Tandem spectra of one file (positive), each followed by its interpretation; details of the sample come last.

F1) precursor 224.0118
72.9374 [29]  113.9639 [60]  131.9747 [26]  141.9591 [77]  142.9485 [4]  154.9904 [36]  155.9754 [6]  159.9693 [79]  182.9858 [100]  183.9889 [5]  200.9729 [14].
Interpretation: Likely inorganic or metal-containing ion. tR 334 s.

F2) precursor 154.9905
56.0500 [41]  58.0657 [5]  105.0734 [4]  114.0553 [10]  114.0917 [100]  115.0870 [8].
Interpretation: Unassigned. tR 337 s.

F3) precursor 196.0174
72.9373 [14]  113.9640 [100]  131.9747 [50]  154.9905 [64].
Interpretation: Likely inorganic or metal-containing ion. tR 337 s.

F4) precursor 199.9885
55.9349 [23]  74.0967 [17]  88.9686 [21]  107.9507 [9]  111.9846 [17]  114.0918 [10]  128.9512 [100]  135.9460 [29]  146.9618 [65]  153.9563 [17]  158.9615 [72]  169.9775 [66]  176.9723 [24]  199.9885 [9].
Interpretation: Likely inorganic or metal-containing ion. tR 338 s.

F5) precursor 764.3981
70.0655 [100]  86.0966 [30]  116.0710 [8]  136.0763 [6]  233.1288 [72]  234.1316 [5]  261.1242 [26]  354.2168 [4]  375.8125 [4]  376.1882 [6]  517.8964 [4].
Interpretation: C39H54N7O9+; most likely C39H53N7O9 as [M+H]+. No structure assigned. tR 341 s.
Annotated peaks: m/z 70.0655 C4H8N+ | m/z 86.0966 C5H12N+ | m/z 116.0710 C5H10NO2+ | m/z 136.0763 C8H10NO+ | m/z 233.1288 C13H17N2O2+ | m/z 261.1242 C14H17N2O3+

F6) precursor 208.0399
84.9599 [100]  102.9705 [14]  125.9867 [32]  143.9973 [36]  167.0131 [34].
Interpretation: Probably not a sample metabolite as such: calcium adduct ion, CaC7H10N3O2+. tR 343 s.

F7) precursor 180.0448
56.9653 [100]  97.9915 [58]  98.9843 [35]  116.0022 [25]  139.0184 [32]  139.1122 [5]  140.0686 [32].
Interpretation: Probably not a sample metabolite as such: calcium adduct ion, CaC6H10N3O+. tR 348 s.

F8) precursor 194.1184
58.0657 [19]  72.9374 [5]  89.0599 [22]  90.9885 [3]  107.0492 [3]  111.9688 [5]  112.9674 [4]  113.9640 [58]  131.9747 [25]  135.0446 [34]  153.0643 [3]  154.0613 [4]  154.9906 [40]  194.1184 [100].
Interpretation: C11H16NO2+; most likely C11H15NO2 as [M+H]+. No structure assigned. tR 349 s.

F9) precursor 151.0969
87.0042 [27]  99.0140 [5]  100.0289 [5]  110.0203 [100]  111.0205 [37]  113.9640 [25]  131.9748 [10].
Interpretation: Ion formula probably C6H15O4+. Much of the strong signal is not assigned to this ion. tR 355 s.

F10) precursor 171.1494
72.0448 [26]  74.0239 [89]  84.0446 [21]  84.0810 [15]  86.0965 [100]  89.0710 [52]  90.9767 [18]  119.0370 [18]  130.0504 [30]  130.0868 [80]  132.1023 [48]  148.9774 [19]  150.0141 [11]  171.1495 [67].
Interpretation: Ion formula probably C9H19N2O+. May be an in-source fragment. Much of the strong signal is not assigned to this ion. tR 357 s.

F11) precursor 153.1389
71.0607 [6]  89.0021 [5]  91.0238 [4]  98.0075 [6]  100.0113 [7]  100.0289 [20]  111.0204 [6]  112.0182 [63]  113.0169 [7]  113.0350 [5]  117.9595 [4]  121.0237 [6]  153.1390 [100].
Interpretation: Small ions: 71.0607 C3H7N2+. tR 357 s.

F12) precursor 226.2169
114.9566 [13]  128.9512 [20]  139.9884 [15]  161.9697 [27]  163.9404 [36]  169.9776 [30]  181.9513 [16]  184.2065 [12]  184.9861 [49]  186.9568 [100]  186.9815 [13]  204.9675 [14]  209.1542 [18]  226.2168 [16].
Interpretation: Ion formula probably C14H28NO+. This spectrum alone may not be enough to confirm it. Much of the strong signal is not assigned to this ion. tR 361 s.

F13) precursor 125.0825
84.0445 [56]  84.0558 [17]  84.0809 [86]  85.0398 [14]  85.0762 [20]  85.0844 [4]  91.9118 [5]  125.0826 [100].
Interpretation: Ion formula probably C5H9N4+. This spectrum alone may not be enough to confirm it. tR 362 s.

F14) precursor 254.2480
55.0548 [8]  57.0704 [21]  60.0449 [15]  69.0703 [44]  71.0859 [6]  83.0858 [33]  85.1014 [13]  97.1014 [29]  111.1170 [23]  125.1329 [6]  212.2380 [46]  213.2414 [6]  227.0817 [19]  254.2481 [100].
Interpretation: C16H32NO+; most likely C16H31NO as [M+H]+. No structure assigned. tR 365 s.
Annotated peaks: m/z 55.0548 C4H7+ | m/z 57.0704 C4H9+ | m/z 60.0449 C2H6NO+ | m/z 69.0703 C5H9+ | m/z 71.0859 C5H11+ | m/z 83.0858 C6H11+ | m/z 85.1014 C6H13+ | m/z 97.1014 C7H13+ | m/z 111.1170 C8H15+ | m/z 125.1329 C9H17+ | m/z 212.2380 C14H30N+ loss of C2H2O | m/z 254.2481 C16H32NO+ (precursor)

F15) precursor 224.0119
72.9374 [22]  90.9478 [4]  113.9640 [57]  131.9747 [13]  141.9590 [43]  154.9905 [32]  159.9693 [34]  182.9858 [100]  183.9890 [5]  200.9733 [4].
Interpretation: Likely inorganic or metal-containing ion. tR 366 s.

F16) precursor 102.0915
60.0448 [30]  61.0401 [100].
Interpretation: The ion is C5H12NO+. Much of the strong signal is not assigned to this ion. tR 368 s.

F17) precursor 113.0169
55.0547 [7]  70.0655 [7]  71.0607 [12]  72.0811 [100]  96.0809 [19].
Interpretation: No annotation. tR 368 s.

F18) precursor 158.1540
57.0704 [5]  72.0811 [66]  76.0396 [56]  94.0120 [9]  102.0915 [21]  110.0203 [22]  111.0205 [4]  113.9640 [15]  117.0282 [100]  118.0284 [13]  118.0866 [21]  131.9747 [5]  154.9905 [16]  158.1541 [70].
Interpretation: C9H20NO+; most likely C9H19NO as [M+H]+. No structure assigned. Much of the strong signal is not assigned to this ion. tR 369 s.

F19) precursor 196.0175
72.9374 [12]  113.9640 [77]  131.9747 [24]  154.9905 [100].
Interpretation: Likely inorganic or metal-containing ion. tR 370 s.

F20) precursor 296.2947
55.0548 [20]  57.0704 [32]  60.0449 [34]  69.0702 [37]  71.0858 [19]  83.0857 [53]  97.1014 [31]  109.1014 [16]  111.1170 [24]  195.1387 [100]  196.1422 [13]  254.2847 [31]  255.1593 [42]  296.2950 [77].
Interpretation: Ion formula probably C19H38NO+. tR 371 s.
Annotated peaks: m/z 55.0548 C4H7+ | m/z 57.0704 C4H9+ | m/z 60.0449 C2H6NO+ | m/z 69.0702 C5H9+ | m/z 71.0858 C5H11+ | m/z 83.0857 C6H11+ | m/z 97.1014 C7H13+ | m/z 109.1014 C8H13+ | m/z 111.1170 C8H15+ | m/z 254.2847 C17H36N+ loss of C2H2O | m/z 296.2950 C19H38NO+ (precursor)

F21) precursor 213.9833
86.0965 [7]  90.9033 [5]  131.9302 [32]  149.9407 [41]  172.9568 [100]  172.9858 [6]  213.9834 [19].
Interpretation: Likely inorganic or metal-containing ion. tR 372 s.

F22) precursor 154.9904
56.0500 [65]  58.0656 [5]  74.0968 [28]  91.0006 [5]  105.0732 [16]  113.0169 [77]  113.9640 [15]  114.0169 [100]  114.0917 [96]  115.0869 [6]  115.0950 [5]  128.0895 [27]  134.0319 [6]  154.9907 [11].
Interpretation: Unassigned. tR 372 s.

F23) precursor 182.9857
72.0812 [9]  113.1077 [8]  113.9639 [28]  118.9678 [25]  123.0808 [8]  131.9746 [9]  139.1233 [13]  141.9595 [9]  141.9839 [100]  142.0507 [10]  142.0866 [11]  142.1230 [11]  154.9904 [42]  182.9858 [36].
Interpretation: Likely inorganic or metal-containing ion. A better scan would help confirm this. tR 373 s.

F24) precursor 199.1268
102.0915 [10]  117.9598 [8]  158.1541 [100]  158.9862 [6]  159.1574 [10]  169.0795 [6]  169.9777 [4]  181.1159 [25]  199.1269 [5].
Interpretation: Losses from the precursor: H2O to 181.1159. tR 375 s.

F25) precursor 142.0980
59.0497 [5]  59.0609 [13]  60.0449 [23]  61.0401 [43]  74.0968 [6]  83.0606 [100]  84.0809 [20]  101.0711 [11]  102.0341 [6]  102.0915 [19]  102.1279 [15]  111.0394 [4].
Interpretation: Ion formula probably C6H12N3O+. tR 376 s.
Annotated peaks: m/z 59.0497 C3H7O+ loss of C3H5N3 | m/z 59.0609 C2H7N2+ loss of C4H5NO | m/z 60.0449 C2H6NO+ loss of C4H6N2 | m/z 74.0968 C4H12N+ loss of C2N2O | m/z 83.0606 C4H7N2+ loss of C2H5NO | m/z 84.0809 C5H10N+ loss of CH2N2O | m/z 101.0711 C4H9N2O+ loss of C2H3N | m/z 102.0915 C5H12NO+ loss of CN2

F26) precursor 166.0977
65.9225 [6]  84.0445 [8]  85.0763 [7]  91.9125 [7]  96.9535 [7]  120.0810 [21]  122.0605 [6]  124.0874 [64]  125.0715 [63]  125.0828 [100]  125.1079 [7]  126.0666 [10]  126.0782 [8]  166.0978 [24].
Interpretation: The ion is C8H12N3O+. tR 376 s.
Annotated peaks: m/z 84.0445 C4H6NO+ loss of C4H6N2 | m/z 85.0763 C4H9N2+ loss of C4H3NO | m/z 122.0605 C7H8NO+ loss of CH4N2 | m/z 124.0874 C6H10N3+ loss of C2H2O | m/z 125.0715 C6H9N2O+ loss of C2H3N | m/z 126.0666 C5H8N3O+ loss of C3H4 | m/z 166.0978 C8H12N3O+ (precursor)

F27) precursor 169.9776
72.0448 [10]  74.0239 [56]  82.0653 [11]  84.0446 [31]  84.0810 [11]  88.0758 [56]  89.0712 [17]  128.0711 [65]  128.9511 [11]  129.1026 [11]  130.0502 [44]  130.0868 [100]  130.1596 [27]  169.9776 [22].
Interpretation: Small ions: 74.0239 C2H4NO2+. tR 377 s.

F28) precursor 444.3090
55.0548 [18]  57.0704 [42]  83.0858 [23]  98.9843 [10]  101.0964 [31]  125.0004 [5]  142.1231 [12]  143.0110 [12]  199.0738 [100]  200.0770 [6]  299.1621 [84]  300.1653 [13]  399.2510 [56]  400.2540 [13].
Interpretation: C20H47NO7P+; most likely C20H43O7P as [M+NH4]+. No structure assigned. Likely class: Organic phosphoric acids and derivatives. tR 386 s.
Annotated peaks: m/z 55.0548 C4H7+ | m/z 57.0704 C4H9+ | m/z 83.0858 C6H11+ | m/z 98.9843 H4O4P+ | m/z 101.0964 C6H13O+ | m/z 125.0004 C2H6O4P+ | m/z 143.0110 C2H8O5P+ | m/z 199.0738 C6H16O5P+ | m/z 299.1621 C12H28O6P+ | m/z 399.2510 C18H40O7P+ loss of C2H7N

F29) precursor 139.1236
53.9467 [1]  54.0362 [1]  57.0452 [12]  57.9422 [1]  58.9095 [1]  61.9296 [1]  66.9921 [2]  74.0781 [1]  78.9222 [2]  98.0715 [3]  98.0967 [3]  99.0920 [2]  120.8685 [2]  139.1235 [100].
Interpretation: The ion is C8H15N2+. A better scan would help confirm this. tR 387 s.
Annotated peaks: m/z 57.0452 C2H5N2+ loss of C6H10 | m/z 98.0967 C6H12N+ loss of C2H3N | m/z 99.0920 C5H11N2+ loss of C3H4 | m/z 139.1235 C8H15N2+ (precursor)

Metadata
Species: Staphylococcus aureus
MS platform: Q Exactive
Preparation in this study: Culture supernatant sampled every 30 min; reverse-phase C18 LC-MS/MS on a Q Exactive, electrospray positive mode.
Medium: cation-adjusted Mueller-Hinton broth
Time: 90 min
Strain: USA300
Method: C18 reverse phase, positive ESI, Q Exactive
Material: culture supernatant
Data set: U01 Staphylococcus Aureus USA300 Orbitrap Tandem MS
Keywords: RPMI, CA-MHB, Exometabolomics
